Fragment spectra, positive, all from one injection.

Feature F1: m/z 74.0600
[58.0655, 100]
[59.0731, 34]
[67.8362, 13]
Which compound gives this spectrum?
Composition C3H8NO+; not identified further. Observed at 10.2 min. CE 40.

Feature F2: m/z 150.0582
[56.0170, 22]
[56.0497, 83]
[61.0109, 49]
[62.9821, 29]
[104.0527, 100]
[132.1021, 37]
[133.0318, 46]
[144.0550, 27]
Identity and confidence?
Likely Methionine, CSCCC(N)C(=O)O (C5H11NO2S, [M+H]+). Observed at 9.9 min. CE 40.
Possible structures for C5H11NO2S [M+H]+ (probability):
- Methionine, CSCCC(N)C(=O)O (0.87)
- other (0.13)
Fragment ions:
- 56.0497 = C3H6N+
- 61.0109 = C2H5S+
- 104.0527 = C4H10NS+
- 133.0318 = C5H9O2S+

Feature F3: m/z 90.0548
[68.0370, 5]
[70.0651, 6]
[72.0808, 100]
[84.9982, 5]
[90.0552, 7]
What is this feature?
Ion formula probably C3H8NO2+. This scan alone may not settle the call. Some main peaks are unassigned, so the spectrum may be mixed. Observed at 10.3 min. CE 40.

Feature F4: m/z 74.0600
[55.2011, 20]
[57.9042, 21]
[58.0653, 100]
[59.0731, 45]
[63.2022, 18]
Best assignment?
Composition C3H8NO+; not identified further. Some main peaks are unassigned, so the spectrum may be mixed. Observed at 9.7 min. CE 40.

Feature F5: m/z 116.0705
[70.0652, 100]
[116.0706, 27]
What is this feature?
Likely formula C5H9NO2 ([M+H]+, ion C5H10NO2+). Class: Carboxylic acids and derivatives. This scan alone may not settle the call. Observed at 9.4 min. CE 40.
Possible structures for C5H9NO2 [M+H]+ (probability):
- Proline, O=C(O)C1CCCN1 (0.32)
- other (0.68)
Fragment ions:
- 70.0652 = C4H8N+
- 116.0706 = C5H10NO2+ precursor

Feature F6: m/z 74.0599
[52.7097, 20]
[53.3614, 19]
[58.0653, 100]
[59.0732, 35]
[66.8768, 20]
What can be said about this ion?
Composition C3H8NO+; not identified further. Observed at 9.9 min. CE 40.

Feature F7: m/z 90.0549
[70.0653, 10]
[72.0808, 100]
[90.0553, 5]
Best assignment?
Composition C3H8NO2+; not identified further. Some main peaks are unassigned, so the spectrum may be mixed. Observed at 9.7 min. CE 40.

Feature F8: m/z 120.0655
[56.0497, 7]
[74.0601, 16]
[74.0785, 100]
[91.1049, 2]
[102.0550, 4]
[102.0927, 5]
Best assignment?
Composition C4H10NO3+; not identified further. Some main peaks are unassigned, so the spectrum may be mixed. The spectrum may be mixed. Observed at 9.5 min. CE 40.

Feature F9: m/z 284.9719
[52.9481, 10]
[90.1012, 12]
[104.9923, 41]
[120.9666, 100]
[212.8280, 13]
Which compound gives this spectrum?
Reads as inorganic or metal-containing ion. Observed at 9.5 min. CE 40.

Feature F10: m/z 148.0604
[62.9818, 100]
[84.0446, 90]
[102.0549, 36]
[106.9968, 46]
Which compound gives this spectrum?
Composition C5H10NO4+; not identified further. Some main peaks are unassigned, so the spectrum may be mixed. Observed at 9.7 min. CE 40.

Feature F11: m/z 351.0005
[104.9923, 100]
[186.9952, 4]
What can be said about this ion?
Reads as salt cluster ion (C8H12O8Na5+). Observed at 9.9 min. CE 40.

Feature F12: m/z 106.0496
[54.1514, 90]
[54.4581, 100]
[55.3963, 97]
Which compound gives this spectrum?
Ion formula probably C3H8NO3+. This scan alone may not settle the call. Some main peaks are unassigned, so the spectrum may be mixed. Observed at 9.3 min. CE 40.

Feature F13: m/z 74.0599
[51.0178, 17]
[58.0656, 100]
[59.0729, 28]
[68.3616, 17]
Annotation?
Composition C3H8NO+; not identified further. Observed at 10.1 min. CE 40.

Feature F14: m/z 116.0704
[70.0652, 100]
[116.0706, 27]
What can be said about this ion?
Composition C5H10NO2+; not identified further. This scan alone may not settle the call. Observed at 9.6 min. CE 40.
Fragment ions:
- 70.0652 = C4H8N+
- 116.0706 = C5H10NO2+ precursor

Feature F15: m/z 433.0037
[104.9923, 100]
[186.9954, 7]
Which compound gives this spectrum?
Reads as salt cluster ion (C10H15O10Na6+). Observed at 9.8 min. CE 40.

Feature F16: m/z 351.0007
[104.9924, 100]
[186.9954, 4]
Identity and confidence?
Reads as salt cluster ion (C8H12O8Na5+). Observed at 9.7 min. CE 40.

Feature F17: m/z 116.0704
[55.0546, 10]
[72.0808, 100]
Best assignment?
Composition C5H10NO2+; not identified further. Observed at 10.3 min. CE 40.
Fragment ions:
- 55.0546 = C4H7+
- 72.0808 = C4H10N+

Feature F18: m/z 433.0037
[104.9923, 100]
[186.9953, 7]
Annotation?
Reads as salt cluster ion (C10H15O10Na6+). Observed at 9.5 min. CE 40.

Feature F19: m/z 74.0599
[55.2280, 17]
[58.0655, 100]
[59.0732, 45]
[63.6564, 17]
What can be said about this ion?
Composition C3H8NO+; not identified further. Observed at 9.5 min. CE 40.

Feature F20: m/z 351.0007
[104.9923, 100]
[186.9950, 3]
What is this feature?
Reads as salt cluster ion (C8H12O8Na5+). Observed at 9.4 min. CE 40.

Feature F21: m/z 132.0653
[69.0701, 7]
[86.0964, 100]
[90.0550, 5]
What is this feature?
Composition C5H10NO3+; not identified further. This scan alone may not settle the call. Some main peaks are unassigned, so the spectrum may be mixed. The spectrum may be mixed. Observed at 9.8 min. CE 40.

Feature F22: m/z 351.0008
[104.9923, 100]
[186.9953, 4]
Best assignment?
Reads as salt cluster ion (C8H12O8Na5+). Observed at 10.2 min. CE 40.

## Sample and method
Organism: Mus musculus
Acquired on: Thermo Q Exactive Orbitrap
Study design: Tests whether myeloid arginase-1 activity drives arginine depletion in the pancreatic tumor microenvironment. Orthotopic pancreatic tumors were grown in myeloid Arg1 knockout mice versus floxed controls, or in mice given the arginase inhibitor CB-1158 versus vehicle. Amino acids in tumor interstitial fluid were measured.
Treatment: arginase inhibitor CB-1158
Dose: 100 mg/kg
Material: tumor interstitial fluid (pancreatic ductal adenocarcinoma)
Time: 2 hours after treatment
Run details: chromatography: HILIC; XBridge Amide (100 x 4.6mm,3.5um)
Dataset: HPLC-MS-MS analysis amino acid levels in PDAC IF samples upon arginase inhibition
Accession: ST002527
